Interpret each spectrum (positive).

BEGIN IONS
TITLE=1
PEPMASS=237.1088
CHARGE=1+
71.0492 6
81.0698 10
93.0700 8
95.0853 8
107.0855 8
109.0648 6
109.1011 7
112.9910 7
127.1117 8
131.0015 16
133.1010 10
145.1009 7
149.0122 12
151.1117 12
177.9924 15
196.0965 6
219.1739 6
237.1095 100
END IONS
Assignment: C11H18NaO4+; most likely C11H18O4 as [M+Na]+. No structure assigned. This ion alone may not settle the call. Estimated probability 0.80. Retention time: 217 s.
Fragment ions: 237.1095 C11H18NaO4+ (precursor) | 151.1117 C10H15O+ (loss of CH3NaO3) | 145.1009 C11H13+ (loss of H5NaO4) | 133.1010 C10H13+ | 127.1117 C8H15O+ | 109.1011 C8H13+ | 109.0648 C7H9O+ | 107.0855 C8H11+ | 95.0853 C7H11+ | 93.0700 C7H9+ | 81.0698 C6H9+ | 71.0492 C4H7O+

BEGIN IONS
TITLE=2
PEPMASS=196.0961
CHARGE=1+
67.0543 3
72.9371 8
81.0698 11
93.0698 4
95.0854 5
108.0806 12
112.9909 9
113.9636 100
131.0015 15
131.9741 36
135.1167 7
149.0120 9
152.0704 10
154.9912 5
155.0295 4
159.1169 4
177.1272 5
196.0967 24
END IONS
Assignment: Ion formula probably C10H14NO3+. This ion alone may not settle the call. Some main peaks are unassigned, so the spectrum may be mixed. Retention time: 222 s.

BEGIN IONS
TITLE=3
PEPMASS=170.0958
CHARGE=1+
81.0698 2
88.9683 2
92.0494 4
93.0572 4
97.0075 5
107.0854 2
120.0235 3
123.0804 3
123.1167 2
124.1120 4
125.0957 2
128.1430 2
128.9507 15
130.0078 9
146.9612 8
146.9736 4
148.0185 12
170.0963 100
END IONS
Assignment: Ion formula probably C12H12N+. May be an in-source fragment. Retention time: 216 s.

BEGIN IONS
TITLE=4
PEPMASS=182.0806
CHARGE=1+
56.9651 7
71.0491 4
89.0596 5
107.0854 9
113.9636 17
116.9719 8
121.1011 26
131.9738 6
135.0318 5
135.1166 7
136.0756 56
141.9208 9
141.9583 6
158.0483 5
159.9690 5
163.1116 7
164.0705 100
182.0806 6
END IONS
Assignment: Ion formula probably C9H12NO3+. Estimated probability 0.89. Retention time: 218 s.
Fragment ions: 182.0806 C9H12NO3+ (precursor) | 164.0705 C9H10NO2+ (loss of H2O) | 136.0756 C8H10NO+ (loss of CH2O2) | 107.0854 C8H11+ (loss of CHNO3) | 89.0596 C4H9O2+ (loss of C5H3NO) | 71.0491 C4H7O+

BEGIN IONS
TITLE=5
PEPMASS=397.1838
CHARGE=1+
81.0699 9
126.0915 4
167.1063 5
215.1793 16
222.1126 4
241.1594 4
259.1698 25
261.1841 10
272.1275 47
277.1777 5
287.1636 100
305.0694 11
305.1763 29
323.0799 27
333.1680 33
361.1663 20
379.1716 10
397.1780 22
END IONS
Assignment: C20H29O8+; most likely C20H28O8 as [M+H]+. No structure assigned. Retention time: 226 s.

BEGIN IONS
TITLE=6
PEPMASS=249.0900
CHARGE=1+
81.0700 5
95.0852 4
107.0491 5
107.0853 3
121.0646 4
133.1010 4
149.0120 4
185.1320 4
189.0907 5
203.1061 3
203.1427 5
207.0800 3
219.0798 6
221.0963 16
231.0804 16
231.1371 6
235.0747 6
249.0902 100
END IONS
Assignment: Ion formula C17H13O2+; adduct and structure open. Retention time: 232 s.

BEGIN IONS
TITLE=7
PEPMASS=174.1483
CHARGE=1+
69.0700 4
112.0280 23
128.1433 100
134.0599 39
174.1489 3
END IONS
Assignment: [M+H]+ of C9H19NO2; best candidate, uncertain: 2-Aminononanoic acid, CCCCCCCC(N)C(=O)O. Likely class: Carboxylic acids and derivatives. Estimated probability 0.68. Retention time: 217 s.
Fragment ions: 174.1489 C9H20NO2+ (precursor) | 128.1433 C8H18N+ (loss of CH2O2) | 69.0700 C5H9+
Candidates for C9H19NO2 [M+H]+, with the chance of each: 2-Aminononanoic acid, CCCCCCCC(N)C(=O)O (0.68) | 2-Amino-7-methyloctanoic acid, CC(C)CCCCC(N)C(=O)O (0.04) | none of these (0.28)

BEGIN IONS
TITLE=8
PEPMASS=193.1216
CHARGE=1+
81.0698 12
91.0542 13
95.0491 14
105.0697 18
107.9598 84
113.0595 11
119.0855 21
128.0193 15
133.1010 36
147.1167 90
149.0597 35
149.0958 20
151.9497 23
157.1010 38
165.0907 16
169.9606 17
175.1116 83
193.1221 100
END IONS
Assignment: [M+H-H2O]+ of C12H18O3; best candidate, uncertain: Jasmonic acid, CCC=CCC1C(=O)CCC1CC(=O)O. Estimated probability 0.56. Retention time: 223 s.
Fragment ions: 193.1221 C12H17O2+ (precursor) | 175.1116 C12H15O+ (loss of H2O) | 165.0907 C10H13O2+ (loss of C2H4) | 157.1010 C12H13+ (loss of 2 H2O) | 149.0958 C10H13O+ (loss of C2H4O) | 149.0597 C9H9O2+ (loss of C3H8) | 147.1167 C11H15+ (loss of CH2O2) | 133.1010 C10H13+ (loss of C2H4O2) | 119.0855 C9H11+ (loss of C3H6O2) | 113.0595 C6H9O2+ (loss of C6H8) | 105.0697 C8H9+ (loss of C4H8O2) | 95.0491 C6H7O+ (loss of C6H10O) | 91.0542 C7H7+ | 81.0698 C6H9+
Candidates, with the chance of each: Jasmonic acid, CCC=CCC1C(=O)CCC1CC(=O)O as [M+H-H2O]+ (0.56) | 3a,4,5,5a,6,7,8,9b-octahydro-3H-benzo[g][1]benzofuran-2-one, O=C1CC2CCC3CCCC=C3C2O1 as [M+H]+ (0.04) | C=C1CC2CCCC3CC(=O)OC23C1 as [M+H]+ (0.04) | none of these (0.36)

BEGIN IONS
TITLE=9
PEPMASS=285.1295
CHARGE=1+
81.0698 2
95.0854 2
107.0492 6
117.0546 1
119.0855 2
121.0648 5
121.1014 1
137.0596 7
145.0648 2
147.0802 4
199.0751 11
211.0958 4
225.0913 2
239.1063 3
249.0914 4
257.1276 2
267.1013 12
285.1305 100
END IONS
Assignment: Reads as calcium adduct ion (CaC12H25N2OS+). Estimated probability 0.51. Retention time: 223 s.

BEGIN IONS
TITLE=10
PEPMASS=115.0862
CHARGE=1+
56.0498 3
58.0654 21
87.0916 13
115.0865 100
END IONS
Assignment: [M+H]+ of C5H10N2O; best candidate, uncertain: 1,3-Dimethyl-2-imidazolidinone, CN1CCN(C)C1=O. Estimated probability 0.68. Retention time: 213 s.
Fragment ions: 115.0865 C5H11N2O+ (precursor) | 87.0916 C4H11N2+ (loss of CO) | 58.0654 C3H8N+ (loss of C2H3NO) | 56.0498 C3H6N+ (loss of C2H5NO)
Candidates for C5H10N2O [M+H]+, with the chance of each: 1,3-Dimethyl-2-imidazolidinone, CN1CCN(C)C1=O (0.68) | 1-methylpiperazin-2-one, CN1CCNCC1=O (0.07) | none of these (0.25)

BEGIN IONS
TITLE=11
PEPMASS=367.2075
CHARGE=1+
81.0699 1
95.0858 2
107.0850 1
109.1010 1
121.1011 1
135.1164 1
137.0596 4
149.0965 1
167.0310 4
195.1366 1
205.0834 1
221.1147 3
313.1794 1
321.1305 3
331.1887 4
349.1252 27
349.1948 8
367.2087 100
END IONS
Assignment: Ion formula probably C18H32NaO6+. Retention time: 232 s.

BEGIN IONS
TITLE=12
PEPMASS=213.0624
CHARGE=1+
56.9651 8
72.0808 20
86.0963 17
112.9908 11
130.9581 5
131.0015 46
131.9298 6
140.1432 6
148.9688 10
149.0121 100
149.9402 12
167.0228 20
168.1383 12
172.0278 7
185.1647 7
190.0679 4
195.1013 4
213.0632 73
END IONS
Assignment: By mass alone: 72.0808 C4H10N+. No confident formula. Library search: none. Retention time: 215 s.

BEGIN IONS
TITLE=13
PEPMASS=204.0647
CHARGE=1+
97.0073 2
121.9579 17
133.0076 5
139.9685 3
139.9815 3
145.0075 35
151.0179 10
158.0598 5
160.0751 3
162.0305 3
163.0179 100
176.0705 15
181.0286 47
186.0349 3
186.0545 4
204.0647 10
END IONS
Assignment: Reads as calcium adduct ion (CaC6H13N4Na+). Estimated probability 0.52. Retention time: 229 s.

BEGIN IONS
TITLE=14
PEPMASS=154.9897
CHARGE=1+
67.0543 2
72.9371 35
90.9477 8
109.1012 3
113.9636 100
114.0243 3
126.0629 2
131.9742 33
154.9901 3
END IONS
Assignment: Likely inorganic or metal-containing ion. Estimated probability 0.80. Retention time: 216 s.

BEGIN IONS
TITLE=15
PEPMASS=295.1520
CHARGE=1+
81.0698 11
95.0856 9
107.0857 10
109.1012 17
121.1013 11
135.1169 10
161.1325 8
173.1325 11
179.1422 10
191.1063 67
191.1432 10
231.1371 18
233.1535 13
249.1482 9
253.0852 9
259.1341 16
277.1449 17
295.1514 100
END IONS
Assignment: Ion formula probably C16H23O5+. Estimated probability 0.53. Retention time: 217 s.
Fragment ions: 295.1514 C16H23O5+ (precursor) | 249.1482 C15H21O3+ (loss of CH2O2) | 233.1535 C15H21O2+ (loss of CH2O3) | 231.1371 C15H19O2+ (loss of CH2O2 + H2O) | 191.1432 C13H19O+ | 191.1063 C12H15O2+ | 179.1422 C12H19O+ | 173.1325 C13H17+ | 161.1325 C12H17+ | 135.1169 C10H15+ | 121.1013 C9H13+ | 109.1012 C8H13+ | 107.0857 C8H11+ | 95.0856 C7H11+ | 81.0698 C6H9+
Candidates for C16H22O5 [M+H]+, with the chance of each: C=C1C(=O)OC2OC3(C)CCC4C(C)CCC1(C)C24OO3 (0.11) | CC1CCC2C3(CC3)C(=O)OC3OC4(C)CCC1C32OO4 (0.06) | CC1CCC2C(C)C(=O)OC3OC4(C)CCC1C32C(=O)O4 (0.05) | CC1=C(C(=O)O)OC2OC3(C)CCC4C(C)CCC1C24O3 (0.04) | CC=C1C(=O)OC2OC3(C)CCC4C(C)CCC1C24OO3 (0.03) | none of these (0.71)

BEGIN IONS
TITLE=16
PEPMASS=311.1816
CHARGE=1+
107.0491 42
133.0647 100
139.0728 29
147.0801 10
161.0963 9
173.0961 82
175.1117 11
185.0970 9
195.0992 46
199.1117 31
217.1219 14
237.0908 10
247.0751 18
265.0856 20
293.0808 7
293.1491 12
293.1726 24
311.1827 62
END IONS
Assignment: Neutral losses: H2O to 293.1726. By mass alone: 107.0491 C7H7O+. Candidate ion formulas, none certain: C15H28NaO5+ (77% of fragment height). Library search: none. Retention time: 220 s.

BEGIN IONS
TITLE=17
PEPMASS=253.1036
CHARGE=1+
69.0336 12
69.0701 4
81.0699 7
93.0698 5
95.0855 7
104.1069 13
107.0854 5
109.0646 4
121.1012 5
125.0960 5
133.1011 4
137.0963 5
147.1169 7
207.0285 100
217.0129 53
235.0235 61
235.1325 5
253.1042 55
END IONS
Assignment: Ion formula probably C11H18NaO5+. This spectrum alone may not be enough to confirm it. Some main peaks are unassigned, so the spectrum may be mixed. Retention time: 221 s.

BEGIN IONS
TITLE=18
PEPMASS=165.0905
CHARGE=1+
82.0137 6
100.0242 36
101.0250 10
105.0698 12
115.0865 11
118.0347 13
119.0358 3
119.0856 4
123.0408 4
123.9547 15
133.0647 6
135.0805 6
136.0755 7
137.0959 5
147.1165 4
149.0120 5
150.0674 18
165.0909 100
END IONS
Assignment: Ion formula C10H13O2+; adduct and structure open. This scan alone may not settle the call. Retention time: 224 s.

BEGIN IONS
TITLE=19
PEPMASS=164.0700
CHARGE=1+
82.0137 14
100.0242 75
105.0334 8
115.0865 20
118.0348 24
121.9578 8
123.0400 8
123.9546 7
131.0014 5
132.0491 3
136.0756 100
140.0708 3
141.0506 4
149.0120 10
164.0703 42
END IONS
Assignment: Ion formula C9H10NO2+; adduct and structure open. This ion alone may not settle the call. Retention time: 217 s.

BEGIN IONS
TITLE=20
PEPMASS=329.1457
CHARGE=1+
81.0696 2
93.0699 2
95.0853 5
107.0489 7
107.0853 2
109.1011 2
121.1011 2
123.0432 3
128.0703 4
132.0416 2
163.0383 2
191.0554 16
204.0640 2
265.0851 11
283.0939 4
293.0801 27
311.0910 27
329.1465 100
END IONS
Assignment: Ion formula probably C16H22N2NaO4+. This scan alone may not settle the call. Retention time: 214 s.

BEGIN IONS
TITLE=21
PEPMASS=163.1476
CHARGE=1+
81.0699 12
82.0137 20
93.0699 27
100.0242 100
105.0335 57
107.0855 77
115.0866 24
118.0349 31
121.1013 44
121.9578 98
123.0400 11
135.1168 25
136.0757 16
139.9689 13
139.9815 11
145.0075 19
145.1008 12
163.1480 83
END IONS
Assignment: Ion formula C12H19+; adduct and structure open. This scan alone may not settle the call. Some main peaks are unassigned, so the spectrum may be mixed. Retention time: 213 s.

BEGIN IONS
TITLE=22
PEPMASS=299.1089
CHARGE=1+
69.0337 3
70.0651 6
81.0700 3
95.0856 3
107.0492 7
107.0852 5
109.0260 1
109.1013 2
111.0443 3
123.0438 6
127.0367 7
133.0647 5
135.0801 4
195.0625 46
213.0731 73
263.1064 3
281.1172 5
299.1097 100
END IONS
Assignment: [M+Na]+ of C12H20O7; best candidate, uncertain: 3R-[3R-(3R-Hydroxybutyryloxy)-butyryloxy)buteric acid, CC(O)CC(=O)OC(C)CC(=O)OC(C)CC(=O)O. Estimated probability 0.67. Retention time: 229 s.
Fragment ions: 299.1097 C12H20NaO7+ (precursor) | 213.0731 C8H14NaO5+ (loss of C4H6O2) | 195.0625 C8H12NaO4+ | 135.0801 C9H11O+ | 133.0647 C9H9O+ | 127.0367 C4H8NaO3+ | 123.0438 C7H7O2+ | 111.0443 C6H7O2+ | 107.0852 C8H11+ | 107.0492 C7H7O+ | 69.0337 C4H5O+
Candidates for C12H20O7 [M+Na]+, with the chance of each: 3R-[3R-(3R-Hydroxybutyryloxy)-butyryloxy)buteric acid, CC(O)CC(=O)OC(C)CC(=O)OC(C)CC(=O)O (0.67) | none of these (0.33)

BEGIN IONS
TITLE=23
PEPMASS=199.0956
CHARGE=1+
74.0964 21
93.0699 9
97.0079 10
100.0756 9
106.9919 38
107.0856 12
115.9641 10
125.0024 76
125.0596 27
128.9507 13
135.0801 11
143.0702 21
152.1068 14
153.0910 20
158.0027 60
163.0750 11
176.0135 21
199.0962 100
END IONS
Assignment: Ion formula probably C10H15O4+. This ion alone may not settle the call. Some main peaks are unassigned, so the spectrum may be mixed. Retention time: 215 s.

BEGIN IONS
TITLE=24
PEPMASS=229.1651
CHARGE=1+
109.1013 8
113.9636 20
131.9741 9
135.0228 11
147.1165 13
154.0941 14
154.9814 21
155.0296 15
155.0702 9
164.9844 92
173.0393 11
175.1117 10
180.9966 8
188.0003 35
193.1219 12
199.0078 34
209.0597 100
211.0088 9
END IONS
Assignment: Ion formula probably C10H21N4O2+. This spectrum alone may not be enough to confirm it. Some main peaks are unassigned, so the spectrum may be mixed. Retention time: 221 s.

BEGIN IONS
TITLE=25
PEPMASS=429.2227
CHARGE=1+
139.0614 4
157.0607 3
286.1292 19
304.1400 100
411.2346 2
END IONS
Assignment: Ion formula probably C21H29N6O4+. Estimated probability 0.81. Retention time: 219 s.
Fragment ions: 304.1400 C14H18N5O3+ | 286.1292 C14H16N5O2+ | 139.0614 C5H7N4O+

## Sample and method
Species: Gorilla gorilla
Acquired on: Q Exactive
Preparation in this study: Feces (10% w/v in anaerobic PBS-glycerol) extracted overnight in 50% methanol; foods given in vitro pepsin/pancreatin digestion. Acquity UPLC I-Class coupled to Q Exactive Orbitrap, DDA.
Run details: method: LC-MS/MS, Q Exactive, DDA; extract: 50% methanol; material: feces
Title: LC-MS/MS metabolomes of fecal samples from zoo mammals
Tags: Feces
MassIVE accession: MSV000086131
